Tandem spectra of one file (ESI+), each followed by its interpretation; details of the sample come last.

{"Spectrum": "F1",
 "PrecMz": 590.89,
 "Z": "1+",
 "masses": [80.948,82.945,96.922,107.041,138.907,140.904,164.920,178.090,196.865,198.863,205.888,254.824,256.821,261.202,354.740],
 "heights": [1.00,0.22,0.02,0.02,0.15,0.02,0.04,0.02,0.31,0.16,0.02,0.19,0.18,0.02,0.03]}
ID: Likely inorganic or metal-containing ion. It comes off at 37 s.

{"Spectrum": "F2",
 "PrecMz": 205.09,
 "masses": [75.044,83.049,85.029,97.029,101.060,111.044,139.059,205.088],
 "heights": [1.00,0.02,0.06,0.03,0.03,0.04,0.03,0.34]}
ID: By mass alone: 85.029 C4H5O2+, 75.044 C3H7O2+. No confident formula. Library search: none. It comes off at 39 s.

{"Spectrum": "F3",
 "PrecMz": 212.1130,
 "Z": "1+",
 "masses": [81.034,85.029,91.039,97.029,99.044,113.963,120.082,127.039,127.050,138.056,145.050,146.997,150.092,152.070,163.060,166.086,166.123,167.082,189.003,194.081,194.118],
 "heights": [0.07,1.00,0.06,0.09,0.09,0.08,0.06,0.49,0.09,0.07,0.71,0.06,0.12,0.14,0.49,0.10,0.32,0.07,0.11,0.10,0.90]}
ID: By mass alone: 167.082 C8H11N2O2+, 127.050 C5H7N2O2+, 91.039 C3H7O3+. No confident formula. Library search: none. It comes off at 51 s.

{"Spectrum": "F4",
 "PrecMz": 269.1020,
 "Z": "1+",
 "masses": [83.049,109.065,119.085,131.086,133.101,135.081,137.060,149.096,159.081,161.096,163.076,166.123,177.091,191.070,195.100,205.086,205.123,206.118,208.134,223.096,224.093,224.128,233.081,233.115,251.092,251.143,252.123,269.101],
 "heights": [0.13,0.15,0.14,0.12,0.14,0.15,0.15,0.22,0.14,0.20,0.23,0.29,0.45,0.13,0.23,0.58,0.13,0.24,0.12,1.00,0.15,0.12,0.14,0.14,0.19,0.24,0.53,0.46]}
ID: By mass alone: 149.096 C10H13O+, 137.060 C8H9O2+, 135.081 C9H11O+, 131.086 C10H11+, 119.085 C9H11+, 109.065 C7H9O+, 83.049 C5H7O+. No confident formula. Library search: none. It comes off at 216 s.

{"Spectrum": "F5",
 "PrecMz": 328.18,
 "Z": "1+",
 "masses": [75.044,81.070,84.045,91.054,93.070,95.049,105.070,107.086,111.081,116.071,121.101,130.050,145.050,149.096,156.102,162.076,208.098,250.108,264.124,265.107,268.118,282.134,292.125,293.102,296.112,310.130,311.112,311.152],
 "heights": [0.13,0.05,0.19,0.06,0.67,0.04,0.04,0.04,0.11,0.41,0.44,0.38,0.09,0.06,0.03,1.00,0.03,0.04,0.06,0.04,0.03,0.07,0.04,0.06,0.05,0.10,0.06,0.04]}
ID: By mass alone: 149.096 C10H13O+, 121.101 C9H13+, 116.071 C5H10NO2+, 111.081 C7H11O+, 93.070 C7H9+, 91.054 C7H7+, 84.045 C4H6NO+, 75.044 C3H7O2+. No confident formula. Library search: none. It comes off at 255 s.

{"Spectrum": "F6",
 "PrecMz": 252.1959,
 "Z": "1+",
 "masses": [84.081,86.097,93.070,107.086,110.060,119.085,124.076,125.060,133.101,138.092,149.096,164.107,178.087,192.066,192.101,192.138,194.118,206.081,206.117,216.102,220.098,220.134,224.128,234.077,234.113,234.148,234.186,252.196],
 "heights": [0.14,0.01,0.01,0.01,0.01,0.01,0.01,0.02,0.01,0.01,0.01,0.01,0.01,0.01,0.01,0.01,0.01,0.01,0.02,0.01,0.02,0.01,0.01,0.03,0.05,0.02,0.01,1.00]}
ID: By mass alone: 164.107 C10H14NO+, 125.060 C7H9O2+, 124.076 C7H10NO+, 119.085 C9H11+, 110.060 C6H8NO+, 84.081 C5H10N+. No confident formula. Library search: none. It comes off at 260 s.

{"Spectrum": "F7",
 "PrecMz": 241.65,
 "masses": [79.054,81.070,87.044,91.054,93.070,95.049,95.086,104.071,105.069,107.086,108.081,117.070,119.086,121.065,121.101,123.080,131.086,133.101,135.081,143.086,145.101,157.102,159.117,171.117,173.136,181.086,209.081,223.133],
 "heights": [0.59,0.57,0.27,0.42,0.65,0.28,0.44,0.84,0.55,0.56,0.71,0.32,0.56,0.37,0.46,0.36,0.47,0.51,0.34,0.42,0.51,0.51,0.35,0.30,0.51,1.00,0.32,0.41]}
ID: No confident formula. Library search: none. It comes off at 294 s.

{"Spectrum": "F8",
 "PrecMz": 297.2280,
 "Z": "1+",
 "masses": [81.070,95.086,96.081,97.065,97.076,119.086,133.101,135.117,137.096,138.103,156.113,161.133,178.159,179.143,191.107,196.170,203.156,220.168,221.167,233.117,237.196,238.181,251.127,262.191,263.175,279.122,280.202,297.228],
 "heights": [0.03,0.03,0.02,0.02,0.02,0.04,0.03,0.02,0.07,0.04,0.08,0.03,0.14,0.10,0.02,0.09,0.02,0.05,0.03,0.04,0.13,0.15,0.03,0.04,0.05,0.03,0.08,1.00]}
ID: By mass alone: 156.113 C7H14N3O+, 138.103 C7H12N3+, 97.076 C5H9N2+, 97.065 C6H9O+, 96.081 C6H10N+, 95.086 C7H11+, 81.070 C6H9+. No confident formula. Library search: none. It comes off at 329 s.

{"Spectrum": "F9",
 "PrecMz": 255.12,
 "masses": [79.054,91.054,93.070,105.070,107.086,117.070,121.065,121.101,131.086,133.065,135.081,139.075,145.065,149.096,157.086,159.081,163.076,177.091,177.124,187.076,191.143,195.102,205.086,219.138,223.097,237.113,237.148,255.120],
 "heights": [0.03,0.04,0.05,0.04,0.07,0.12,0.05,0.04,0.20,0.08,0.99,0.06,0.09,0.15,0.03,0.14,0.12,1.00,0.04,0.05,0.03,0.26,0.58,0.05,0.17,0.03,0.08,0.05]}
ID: By mass alone: 131.086 C10H11+, 117.070 C9H9+. No confident formula. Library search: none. It comes off at 354 s.

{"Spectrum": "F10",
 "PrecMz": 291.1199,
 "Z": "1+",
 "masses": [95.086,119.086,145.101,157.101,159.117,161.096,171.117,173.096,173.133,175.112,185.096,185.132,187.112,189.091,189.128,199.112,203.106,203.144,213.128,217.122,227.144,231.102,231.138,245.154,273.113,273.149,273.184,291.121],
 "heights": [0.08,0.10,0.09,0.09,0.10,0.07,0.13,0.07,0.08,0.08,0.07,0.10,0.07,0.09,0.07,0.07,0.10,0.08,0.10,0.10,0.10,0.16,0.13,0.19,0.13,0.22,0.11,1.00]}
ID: By mass alone: 159.117 C12H15+, 119.086 C9H11+, 95.086 C7H11+. No confident formula. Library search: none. It comes off at 453 s.

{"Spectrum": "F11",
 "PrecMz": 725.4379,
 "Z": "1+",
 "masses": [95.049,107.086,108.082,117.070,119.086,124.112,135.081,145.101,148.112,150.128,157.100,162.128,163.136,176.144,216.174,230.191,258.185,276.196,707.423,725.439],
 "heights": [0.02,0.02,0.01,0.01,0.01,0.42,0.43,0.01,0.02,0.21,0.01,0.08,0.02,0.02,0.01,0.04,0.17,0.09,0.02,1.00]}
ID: By mass alone: 162.128 C11H16N+, 150.128 C10H16N+, 135.081 C9H11O+, 124.112 C8H14N+. No confident formula. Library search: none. It comes off at 487 s.

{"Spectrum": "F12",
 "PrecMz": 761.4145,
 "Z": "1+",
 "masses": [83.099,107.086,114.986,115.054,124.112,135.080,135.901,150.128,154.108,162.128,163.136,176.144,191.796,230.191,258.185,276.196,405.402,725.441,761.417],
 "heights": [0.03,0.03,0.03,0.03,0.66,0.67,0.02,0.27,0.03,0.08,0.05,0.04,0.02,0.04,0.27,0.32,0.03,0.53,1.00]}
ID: By mass alone: 162.128 C11H16N+, 150.128 C10H16N+, 135.080 C9H11O+, 124.112 C8H14N+. No confident formula. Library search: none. It comes off at 495 s.

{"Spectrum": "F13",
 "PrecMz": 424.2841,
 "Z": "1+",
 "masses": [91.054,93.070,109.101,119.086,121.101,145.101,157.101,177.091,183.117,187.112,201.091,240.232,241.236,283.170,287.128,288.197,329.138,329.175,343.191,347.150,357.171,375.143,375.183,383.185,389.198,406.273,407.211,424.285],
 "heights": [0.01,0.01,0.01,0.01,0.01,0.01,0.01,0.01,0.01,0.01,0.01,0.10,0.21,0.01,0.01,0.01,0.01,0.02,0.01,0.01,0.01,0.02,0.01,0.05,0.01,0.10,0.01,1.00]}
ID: By mass alone: 109.101 C8H13+. No confident formula. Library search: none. It comes off at 506 s.

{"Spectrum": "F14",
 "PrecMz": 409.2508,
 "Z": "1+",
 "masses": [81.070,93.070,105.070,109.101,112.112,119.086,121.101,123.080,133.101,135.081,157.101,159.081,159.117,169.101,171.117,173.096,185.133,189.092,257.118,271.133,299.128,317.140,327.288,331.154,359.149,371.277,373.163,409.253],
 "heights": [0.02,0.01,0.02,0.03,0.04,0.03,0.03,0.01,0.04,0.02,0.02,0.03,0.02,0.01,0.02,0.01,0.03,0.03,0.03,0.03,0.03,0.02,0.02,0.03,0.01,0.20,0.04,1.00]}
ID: By mass alone: 171.117 C13H15+, 159.117 C12H15+, 135.081 C9H11O+, 123.080 C8H11O+, 121.101 C9H13+, 119.086 C9H11+, 112.112 C7H14N+, 109.101 C8H13+, 105.070 C8H9+, 93.070 C7H9+, 81.070 C6H9+. No confident formula. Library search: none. It comes off at 517 s.

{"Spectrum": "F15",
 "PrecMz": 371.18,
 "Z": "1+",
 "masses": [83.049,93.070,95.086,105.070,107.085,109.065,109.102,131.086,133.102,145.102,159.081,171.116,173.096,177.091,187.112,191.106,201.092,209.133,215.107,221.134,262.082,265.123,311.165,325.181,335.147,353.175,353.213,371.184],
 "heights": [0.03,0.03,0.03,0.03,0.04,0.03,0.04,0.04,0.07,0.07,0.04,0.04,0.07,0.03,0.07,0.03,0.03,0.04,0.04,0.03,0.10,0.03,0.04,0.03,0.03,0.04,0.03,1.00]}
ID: By mass alone: 131.086 C10H11+, 109.102 C8H13+, 109.065 C7H9O+, 107.085 C8H11+, 105.070 C8H9+, 95.086 C7H11+, 93.070 C7H9+, 83.049 C5H7O+. No confident formula. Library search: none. It comes off at 545 s.

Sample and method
Source given for the study: environmental samples
Mass spectrometer: Q Exactive
Study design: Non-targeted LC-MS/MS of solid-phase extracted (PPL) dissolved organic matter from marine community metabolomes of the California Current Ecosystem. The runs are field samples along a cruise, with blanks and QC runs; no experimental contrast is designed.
Material: seawater dissolved organic matter
Method: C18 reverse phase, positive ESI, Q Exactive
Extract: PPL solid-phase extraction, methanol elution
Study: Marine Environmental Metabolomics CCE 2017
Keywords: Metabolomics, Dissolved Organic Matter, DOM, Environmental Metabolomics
